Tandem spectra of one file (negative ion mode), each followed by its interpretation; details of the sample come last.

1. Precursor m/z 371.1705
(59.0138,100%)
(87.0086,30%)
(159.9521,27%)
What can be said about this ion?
Tentative composition C18H27O8-. Confidence 0.54. The spectrum may be mixed. Retention time: 9.7 min. CE 30.
Peak assignments: m/z 87.0086 C3H3O3-; m/z 59.0138 C2H3O2-

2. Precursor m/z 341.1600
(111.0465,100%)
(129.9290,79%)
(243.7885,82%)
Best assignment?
Tentative composition C17H25O7-. A better scan would help confirm this. The spectrum may be mixed. Retention time: 9.7 min. CE 30.

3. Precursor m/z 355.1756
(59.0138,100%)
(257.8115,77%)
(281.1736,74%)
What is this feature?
Tentative composition C18H27O7-. The spectrum may be mixed. Retention time: 9.7 min. CE 30.

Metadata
Species: Caenorhabditis elegans
Acquired on: Thermo Orbitrap ID-X Tribrid
Sample: method: negative mode lipidomics, C18; medium: NGM plates with OP50, 51 mM NaCl; genotype: wild type; time: day 1 adult; material: whole worms (day 1 adults); sample source: C.Elegans tissue
Study: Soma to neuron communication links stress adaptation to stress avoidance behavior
